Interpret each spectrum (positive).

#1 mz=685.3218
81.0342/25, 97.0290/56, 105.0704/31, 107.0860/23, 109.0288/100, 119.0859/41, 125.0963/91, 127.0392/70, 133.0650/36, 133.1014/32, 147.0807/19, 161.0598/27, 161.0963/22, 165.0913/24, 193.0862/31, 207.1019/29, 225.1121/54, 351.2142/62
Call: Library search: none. Ranked ion formulas (unconfirmed): C37H49O12+, score 0.84. Top candidate: [M+H]+ of C37H48O12. Assuming C37H49O12+: fragments: 225.1121 C12H17O4+, 207.1019 C12H15O3+, 193.0862 C11H13O3+, 165.0913 C10H13O2+, 161.0963 C11H13O+, 161.0598 C10H9O2+, 147.0807 C10H11O+, 133.1014 C10H13+, 133.0650 C9H9O+, 127.0392 C6H7O3+, 125.0963 C8H13O+, 119.0859 C9H11+, 109.0288 C6H5O2+, 107.0860 C8H11+, 105.0704 C8H9+, 97.0290 C5H5O2+, 81.0342 C5H5O+. Collision energy 27.5.

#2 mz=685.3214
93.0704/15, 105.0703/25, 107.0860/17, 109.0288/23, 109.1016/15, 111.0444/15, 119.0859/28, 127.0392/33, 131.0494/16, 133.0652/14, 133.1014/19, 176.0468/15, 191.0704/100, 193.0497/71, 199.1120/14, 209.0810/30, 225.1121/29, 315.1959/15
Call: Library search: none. Ranked ion formulas (unconfirmed): C37H49O12+, score 0.78. Top candidate: [M+H]+ of C37H48O12. Assuming C37H49O12+: assigned ions: 315.1959 C20H27O3+, 225.1121 C12H17O4+, 209.0810 C11H13O4+, 199.1120 C14H15O+, 193.0497 C10H9O4+, 191.0704 C11H11O3+, 133.1014 C10H13+, 133.0652 C9H9O+, 131.0494 C9H7O+, 127.0392 C6H7O3+, 119.0859 C9H11+, 111.0444 C6H7O2+, 109.1016 C8H13+, 109.0288 C6H5O2+, 107.0860 C8H11+, 105.0703 C8H9+, 93.0704 C7H9+. Collision energy 27.5.

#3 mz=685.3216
79.0549/7 (C6H7+), 91.0548/6 (C7H7+), 103.0547/9 (C8H7+), 105.0703/58 (C8H9+), 109.0287/8 (C6H5O2+), 115.0546/14 (C9H7+), 118.0416/6, 119.0858/7 (C9H11+), 125.0963/15 (C8H13O+), 133.0649/57 (C9H9O+), 161.0598/100 (C10H9O2+), 167.0705/19 (C9H11O3+), 191.0703/9 (C11H11O3+), 193.0861/65 (C11H13O3+), 225.1120/7 (C12H17O4+), 247.0968/8 (C14H15O4+), 283.0965/27 (C17H15O4+), 301.1070/30 (C17H17O5+)
Call: Ion formula probably C37H49O12+. Estimated probability 0.59. Collision energy 27.5.

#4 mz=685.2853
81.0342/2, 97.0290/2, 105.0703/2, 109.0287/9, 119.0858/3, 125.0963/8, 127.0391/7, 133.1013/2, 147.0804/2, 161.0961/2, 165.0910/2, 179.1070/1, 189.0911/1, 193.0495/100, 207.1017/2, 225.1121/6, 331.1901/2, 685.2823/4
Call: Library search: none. Ranked ion formulas (unconfirmed): C36H45O13+, score 0.67. Top candidate: [M+H]+ of C36H44O13. Assuming C36H45O13+: fragment formulas: 225.1121 C12H17O4+, 193.0495 C10H9O4+, 127.0391 C6H7O3+, 125.0963 C8H13O+, 109.0287 C6H5O2+. Collision energy 27.5.

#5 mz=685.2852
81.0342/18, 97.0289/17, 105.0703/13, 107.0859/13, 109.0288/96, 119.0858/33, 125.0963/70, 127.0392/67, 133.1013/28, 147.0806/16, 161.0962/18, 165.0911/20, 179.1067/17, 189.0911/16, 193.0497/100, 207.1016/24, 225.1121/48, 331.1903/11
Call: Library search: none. Ranked ion formulas (unconfirmed): C36H45O13+, score 0.72. Top candidate: [M+H]+ of C36H44O13. Assuming C36H45O13+: fragments: 331.1903 C20H27O4+, 225.1121 C12H17O4+, 207.1016 C12H15O3+, 193.0497 C10H9O4+, 189.0911 C12H13O2+, 179.1067 C11H15O2+, 165.0911 C10H13O2+, 161.0962 C11H13O+, 147.0806 C10H11O+, 133.1013 C10H13+, 127.0392 C6H7O3+, 125.0963 C8H13O+, 119.0858 C9H11+, 109.0288 C6H5O2+, 107.0859 C8H11+, 105.0703 C8H9+, 97.0289 C5H5O2+, 81.0342 C5H5O+. Collision energy 27.5.

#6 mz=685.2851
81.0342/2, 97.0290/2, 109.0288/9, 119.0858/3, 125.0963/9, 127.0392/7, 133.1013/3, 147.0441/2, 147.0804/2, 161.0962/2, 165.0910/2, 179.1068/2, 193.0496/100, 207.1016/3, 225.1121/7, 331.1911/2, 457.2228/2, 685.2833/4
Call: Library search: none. Ranked ion formulas (unconfirmed): C36H45O13+, score 0.70. Top candidate: [M+H]+ of C36H44O13. Assuming C36H45O13+: assigned ions: 225.1121 C12H17O4+, 193.0496 C10H9O4+, 127.0392 C6H7O3+, 125.0963 C8H13O+, 109.0288 C6H5O2+. Collision energy 27.5.

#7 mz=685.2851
81.0706/9 (C6H9+), 85.0291/9 (C4H5O2+), 91.0548/10 (C7H7+), 95.0861/12 (C7H11+), 105.0703/22 (C8H9+), 107.0860/8 (C8H11+), 109.1015/12 (C8H13+), 119.0858/21 (C9H11+), 133.1013/10 (C10H13+), 147.1169/31 (C11H15+), 153.0183/21 (C7H5O4+), 203.0340/9 (C11H7O4+), 203.1796/18 (C15H23+), 273.0395/12 (C14H9O6+), 301.0343/10 (C15H9O7+), 303.0499/100 (C15H11O7+), 315.0497/10 (C16H11O7+), 505.2222/17 (C30H33O7+)
Call: Ion formula probably C36H45O13+. Estimated probability 0.82. Collision energy 27.5.

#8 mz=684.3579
67.0550/25 (C5H7+), 81.0705/24 (C6H9+), 93.0704/25 (C7H9+), 95.0860/100 (C7H11+), 97.0289/35 (C5H5O2+), 105.0702/25 (C8H9+), 107.0859/33 (C8H11+), 109.1015/35 (C8H13+), 119.0857/33 (C9H11+), 121.1014/28 (C9H13+), 133.1013/23 (C10H13+), 135.1169/25 (C10H15+), 147.1169/28 (C11H15+), 161.1326/21 (C12H17+), 203.1795/46 (C15H23+), 257.2265/37 (C19H29+), 303.2317/97 (C20H31O2+), 487.3052/23 (C29H43O6+)
Call: Ion C34H54NO13+, likely [M+NH4]+ of C34H50O13; structure open. Estimated probability 0.76. Collision energy 27.5.

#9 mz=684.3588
81.0706/27 (C6H9+), 85.0290/36 (C4H5O2+), 93.0704/28 (C7H9+), 95.0860/100 (C7H11+), 97.0288/27 (C5H5O2+), 105.0186/38 (C3H5O4+), 107.0859/52 (C8H11+), 109.1016/50 (C8H13+), 119.0858/40 (C9H11+), 121.1014/43 (C9H13+), 127.0391/53 (C6H7O3+), 133.1012/30 (C10H13+), 135.1169/34 (C10H15+), 203.1796/32 (C15H23+), 231.0500/30 (C9H11O7+), 257.2263/35 (C19H29+), 301.2159/31 (C20H29O2+), 303.2317/69 (C20H31O2+)
Call: Ion C34H54NO13+, likely [M+NH4]+ of C34H50O13; structure open. Estimated probability 0.77. Collision energy 27.5.

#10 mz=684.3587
69.0343/24 (C4H5O+), 81.0341/28 (C5H5O+), 85.0290/60 (C4H5O2+), 87.0083/22 (C3H3O3+), 95.0860/73 (C7H11+), 97.0289/41 (C5H5O2+), 107.0860/27 (C8H11+), 109.0287/26 (C6H5O2+), 109.1015/29 (C8H13+), 119.0858/32 (C9H11+), 121.1014/29 (C9H13+), 127.0392/53 (C6H7O3+), 133.1012/22 (C10H13+), 135.1168/24 (C10H15+), 203.1796/31 (C15H23+), 257.2263/38 (C19H29+), 285.2213/23 (C20H29O+), 303.2318/100 (C20H31O2+)
Call: Ion C34H54NO13+, likely [M+NH4]+ of C34H50O13; structure open. Estimated probability 0.77. Collision energy 27.5.

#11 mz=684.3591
67.0551/13 (C5H7+), 81.0706/17 (C6H9+), 93.0704/17 (C7H9+), 95.0861/83 (C7H11+), 97.0290/28 (C5H5O2+), 107.0860/27 (C8H11+), 109.1016/34 (C8H13+), 119.0858/20 (C9H11+), 121.1014/23 (C9H13+), 127.0391/13 (C6H7O3+), 133.1013/20 (C10H13+), 135.1169/31 (C10H15+), 147.1168/16 (C11H15+), 161.1325/14 (C12H17+), 203.1796/41 (C15H23+), 257.2263/33 (C19H29+), 285.2213/27 (C20H29O+), 303.2318/100 (C20H31O2+)
Call: Ion C34H54NO13+, likely [M+NH4]+ of C34H50O13; structure open. Estimated probability 0.77. Collision energy 27.5.

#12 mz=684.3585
81.0342/24 (C5H5O+), 85.0290/50 (C4H5O2+), 87.0083/21 (C3H3O3+), 95.0860/58 (C7H11+), 97.0289/28 (C5H5O2+), 105.0186/20 (C3H5O4+), 107.0859/26 (C8H11+), 109.0288/28 (C6H5O2+), 109.1015/26 (C8H13+), 119.0858/23 (C9H11+), 121.1014/23 (C9H13+), 127.0391/42 (C6H7O3+), 133.1013/21 (C10H13+), 135.1169/25 (C10H15+), 203.1794/28 (C15H23+), 257.2263/38 (C19H29+), 285.2213/27 (C20H29O+), 303.2317/100 (C20H31O2+)
Call: Ion C34H54NO13+, likely [M+NH4]+ of C34H50O13; structure open. Estimated probability 0.77. Collision energy 27.5.

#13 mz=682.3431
81.0706/7 (C6H9+), 91.0547/6 (C7H7+), 93.0704/7 (C7H9+), 95.0860/14 (C7H11+), 105.0702/13 (C8H9+), 107.0859/7 (C8H11+), 111.0444/7 (C6H7O2+), 119.0858/38 (C9H11+), 133.1013/20 (C10H13+), 145.1011/9 (C11H13+), 147.1168/9 (C11H15+), 157.1015/5 (C12H13+), 159.1169/10 (C12H15+), 161.1325/8 (C12H17+), 171.1171/5 (C13H15+), 253.1952/10 (C19H25+), 281.1898/9 (C20H25O+), 299.2005/100 (C20H27O2+)
Call: Ion C34H52NO13+, likely [M+NH4]+ of C34H48O13; structure open. Estimated probability 0.78. Collision energy 27.5.

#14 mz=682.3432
81.0705/9 (C6H9+), 93.0705/6 (C7H9+), 95.0861/15 (C7H11+), 105.0703/14 (C8H9+), 107.0860/9 (C8H11+), 111.0445/9 (C6H7O2+), 119.0858/46 (C9H11+), 133.1013/22 (C10H13+), 145.1012/10 (C11H13+), 147.1169/11 (C11H15+), 157.1012/6 (C12H13+), 159.1170/11 (C12H15+), 161.1326/8 (C12H17+), 171.1169/6 (C13H15+), 197.1328/7 (C15H17+), 253.1950/9 (C19H25+), 281.1898/10 (C20H25O+), 299.2006/100 (C20H27O2+)
Call: Ion C34H52NO13+, likely [M+NH4]+ of C34H48O13; structure open. Estimated probability 0.78. Collision energy 27.5.

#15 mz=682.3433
55.0551/20 (C4H7+), 81.0706/11 (C6H9+), 83.0498/52 (C5H7O+), 91.0548/15 (C7H7+), 93.0705/10 (C7H9+), 95.0860/24 (C7H11+), 105.0700/21 (C8H9+), 107.0864/11 (C8H11+), 109.1017/11 (C8H13+), 111.0446/11 (C6H7O2+), 119.0858/66 (C9H11+), 133.1011/23 (C10H13+), 145.1013/14 (C11H13+), 147.1166/11 (C11H15+), 159.1167/10 (C12H15+), 253.1946/16, 281.1905/12 (C20H25O+), 299.2005/100 (C20H27O2+)
Call: Ion C34H52NO13+, likely [M+NH4]+ of C34H48O13; structure open. Estimated probability 0.78. Collision energy 27.5.

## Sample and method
Source given for the study: Solidago canadensis
Instrument: Q Exactive
Data set: Reference metabolome of Solidago canadensis, several tissues, redundant spectra removed
